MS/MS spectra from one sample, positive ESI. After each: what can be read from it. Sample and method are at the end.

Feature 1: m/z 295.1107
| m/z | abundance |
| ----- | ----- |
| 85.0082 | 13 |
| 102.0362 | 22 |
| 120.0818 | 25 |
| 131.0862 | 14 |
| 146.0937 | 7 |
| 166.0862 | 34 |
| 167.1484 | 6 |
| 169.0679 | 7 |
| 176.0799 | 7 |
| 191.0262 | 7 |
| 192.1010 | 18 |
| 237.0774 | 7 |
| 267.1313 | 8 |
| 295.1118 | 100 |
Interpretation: Low-mass fragments fit 166.0862 C9H12NO2+. Formula: undetermined. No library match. It comes off at 136 s.

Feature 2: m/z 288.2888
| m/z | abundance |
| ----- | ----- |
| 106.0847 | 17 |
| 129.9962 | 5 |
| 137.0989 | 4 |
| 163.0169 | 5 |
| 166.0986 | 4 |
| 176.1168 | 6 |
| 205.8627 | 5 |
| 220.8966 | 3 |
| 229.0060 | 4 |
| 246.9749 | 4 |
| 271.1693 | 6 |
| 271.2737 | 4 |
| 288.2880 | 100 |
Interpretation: The ion is C17H38NO2+. This scan alone may not settle the call. It comes off at 184 s.

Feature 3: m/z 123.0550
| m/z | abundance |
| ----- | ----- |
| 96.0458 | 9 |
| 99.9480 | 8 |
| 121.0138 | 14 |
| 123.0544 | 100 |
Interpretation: Ion C6H7N2O+, likely [M+H]+ of C6H6N2O; structure open. It comes off at 184 s.

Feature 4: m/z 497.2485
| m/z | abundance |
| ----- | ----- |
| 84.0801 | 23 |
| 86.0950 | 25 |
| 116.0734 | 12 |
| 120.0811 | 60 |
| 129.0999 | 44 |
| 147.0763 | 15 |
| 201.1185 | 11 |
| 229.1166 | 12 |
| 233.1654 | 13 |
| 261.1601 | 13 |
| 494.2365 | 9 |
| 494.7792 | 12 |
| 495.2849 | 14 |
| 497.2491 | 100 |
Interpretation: Low-mass fragments fit 147.0763 C5H11N2O3+, 120.0811 C8H10N+, 84.0801 C5H10N+. Commonly read as 120.0811 (phenylalanine immonium), 84.0801 (lysine or pipecolate immonium), though other structures fit. Formula: undetermined. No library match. It comes off at 121 s.

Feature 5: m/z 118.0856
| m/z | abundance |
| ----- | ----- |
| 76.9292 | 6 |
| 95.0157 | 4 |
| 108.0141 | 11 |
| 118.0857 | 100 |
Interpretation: Best ion formula, uncertain: C5H12NO2+. This scan alone may not settle the call. It comes off at 180 s.

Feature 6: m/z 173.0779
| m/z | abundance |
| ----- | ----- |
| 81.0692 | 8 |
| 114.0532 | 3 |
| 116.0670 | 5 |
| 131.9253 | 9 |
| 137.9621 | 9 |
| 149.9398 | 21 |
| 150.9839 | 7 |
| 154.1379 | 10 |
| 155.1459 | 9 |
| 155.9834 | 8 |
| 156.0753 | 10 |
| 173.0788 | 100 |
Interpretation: Best ion formula, uncertain: C6H14NaO4+. This ion alone may not settle the call. It comes off at 174 s.

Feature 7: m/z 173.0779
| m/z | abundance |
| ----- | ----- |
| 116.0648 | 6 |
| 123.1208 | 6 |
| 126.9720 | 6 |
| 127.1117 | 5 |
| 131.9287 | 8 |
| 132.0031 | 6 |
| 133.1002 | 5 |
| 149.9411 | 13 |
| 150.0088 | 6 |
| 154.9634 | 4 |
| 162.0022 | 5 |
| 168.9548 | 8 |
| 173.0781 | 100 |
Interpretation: Best ion formula, uncertain: C6H14NaO4+. This ion alone may not settle the call. It comes off at 178 s.

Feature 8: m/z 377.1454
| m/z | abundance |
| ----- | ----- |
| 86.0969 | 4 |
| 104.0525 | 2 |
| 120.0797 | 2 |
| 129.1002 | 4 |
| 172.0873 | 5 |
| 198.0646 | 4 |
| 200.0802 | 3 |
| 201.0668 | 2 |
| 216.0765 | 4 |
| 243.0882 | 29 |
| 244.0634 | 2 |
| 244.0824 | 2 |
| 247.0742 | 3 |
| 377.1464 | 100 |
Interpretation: [M+H]+ of C17H20N4O6, probably Riboflavin, Cc1cc2nc3c(=O)[nH]c(=O)nc-3n(CC(O)C(O)C(O)CO)c2cc1C. It comes off at 117 s.
Candidates for C17H20N4O6 [M+H]+, with the chance of each: Riboflavin, Cc1cc2nc3c(=O)[nH]c(=O)nc-3n(CC(O)C(O)C(O)CO)c2cc1C (0.80) | Cc1ccc2c(nc3c(=O)[nH]c(=O)nc-3n2CC(O)C(O)C(O)CO)c1C (0.07) | Cc1cc2nc3[nH]c(=O)n(CC(O)C(O)C(O)CO)c(=O)c3nc2cc1C (0.03) | none of these (0.10)
Peaks: m/z 377.1464 C17H21N4O6+ (precursor) | m/z 247.0742 C15H9N3O+• | m/z 243.0882 C14H13NO3+• | m/z 216.0765 C11H10N3O2+ | m/z 200.0802 C11H10N3O+ | m/z 198.0646 C11H8N3O+ | m/z 120.0797 C8H10N+ | m/z 86.0969 C5H12N+

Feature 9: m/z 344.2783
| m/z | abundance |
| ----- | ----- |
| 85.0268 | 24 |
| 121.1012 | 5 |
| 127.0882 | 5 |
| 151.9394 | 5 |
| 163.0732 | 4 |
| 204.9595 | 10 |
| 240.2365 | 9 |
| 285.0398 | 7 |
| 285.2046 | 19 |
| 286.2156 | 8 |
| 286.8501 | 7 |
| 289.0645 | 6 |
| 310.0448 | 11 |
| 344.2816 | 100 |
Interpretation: Losses from the precursor: C3H9N to 285.2046. Low-mass fragments fit 121.1012 C9H13+. Formula: undetermined. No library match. It comes off at 197 s.

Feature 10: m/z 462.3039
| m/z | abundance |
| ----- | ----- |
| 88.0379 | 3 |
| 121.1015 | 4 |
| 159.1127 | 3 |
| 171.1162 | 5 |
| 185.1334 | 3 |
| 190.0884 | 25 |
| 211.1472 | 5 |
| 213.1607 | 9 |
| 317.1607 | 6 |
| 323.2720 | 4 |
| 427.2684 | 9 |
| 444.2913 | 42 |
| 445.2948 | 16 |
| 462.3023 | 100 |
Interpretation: Best ion formula, uncertain: C27H44NO3S+. It comes off at 193 s.
Peaks: m/z 462.3023 C27H44NO3S+ (precursor) | m/z 444.2913 C27H42NO2S+ loss of H2O | m/z 323.2720 C24H35+ | m/z 211.1472 C16H19+ | m/z 190.0884 C8H16NO2S+ | m/z 171.1162 C13H15+ | m/z 121.1015 C9H13+

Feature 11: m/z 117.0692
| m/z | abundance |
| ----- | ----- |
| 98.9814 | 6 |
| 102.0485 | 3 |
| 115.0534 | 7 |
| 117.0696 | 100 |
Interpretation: The ion is C9H9+. This scan alone may not settle the call. It comes off at 134 s.

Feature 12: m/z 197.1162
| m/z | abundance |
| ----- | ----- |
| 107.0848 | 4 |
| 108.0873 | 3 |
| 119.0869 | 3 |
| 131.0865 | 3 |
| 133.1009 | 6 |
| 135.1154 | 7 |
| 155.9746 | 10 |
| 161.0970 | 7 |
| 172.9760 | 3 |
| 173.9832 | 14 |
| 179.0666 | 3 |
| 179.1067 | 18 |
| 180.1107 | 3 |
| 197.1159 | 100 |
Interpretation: Best ion formula, uncertain: C11H17O3+. It comes off at 136 s.

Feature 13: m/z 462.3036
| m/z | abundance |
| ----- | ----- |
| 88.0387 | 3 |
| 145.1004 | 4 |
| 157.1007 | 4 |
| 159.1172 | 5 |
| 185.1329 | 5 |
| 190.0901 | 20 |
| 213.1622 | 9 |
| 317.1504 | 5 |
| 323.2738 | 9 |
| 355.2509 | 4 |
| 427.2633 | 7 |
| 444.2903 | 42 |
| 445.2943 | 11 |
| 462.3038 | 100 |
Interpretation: Best ion formula, uncertain: C27H44NO3S+. It comes off at 195 s.
Peaks: m/z 462.3038 C27H44NO3S+ (precursor) | m/z 444.2903 C27H42NO2S+ loss of H2O | m/z 427.2633 C27H39O2S+ loss of H2O + NH3 | m/z 213.1622 C16H21+ | m/z 159.1172 C12H15+ | m/z 157.1007 C12H13+ | m/z 145.1004 C11H13+ | m/z 88.0387 C3H6NO2+

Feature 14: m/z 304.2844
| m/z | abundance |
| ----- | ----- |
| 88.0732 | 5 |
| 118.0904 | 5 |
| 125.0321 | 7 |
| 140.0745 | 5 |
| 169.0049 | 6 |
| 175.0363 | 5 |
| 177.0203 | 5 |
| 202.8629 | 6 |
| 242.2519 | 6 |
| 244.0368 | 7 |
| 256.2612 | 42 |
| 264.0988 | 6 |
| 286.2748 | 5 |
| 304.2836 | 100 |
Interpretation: Best ion formula, uncertain: C17H38NO3+. It comes off at 197 s.

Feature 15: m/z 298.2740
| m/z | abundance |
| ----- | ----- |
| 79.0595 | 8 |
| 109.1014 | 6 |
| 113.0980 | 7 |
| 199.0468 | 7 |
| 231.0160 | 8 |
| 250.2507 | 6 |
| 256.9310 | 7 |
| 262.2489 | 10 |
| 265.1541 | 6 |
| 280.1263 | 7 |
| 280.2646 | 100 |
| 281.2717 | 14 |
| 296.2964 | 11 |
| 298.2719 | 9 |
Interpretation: The ion is C18H36NO2+. It comes off at 201 s.

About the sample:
Organism or sample type: Mus musculus
MS platform: Bruker impact HD (Q-TOF)
Preparation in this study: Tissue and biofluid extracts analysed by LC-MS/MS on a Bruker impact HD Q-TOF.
Time: embryonic day 17.5
Study: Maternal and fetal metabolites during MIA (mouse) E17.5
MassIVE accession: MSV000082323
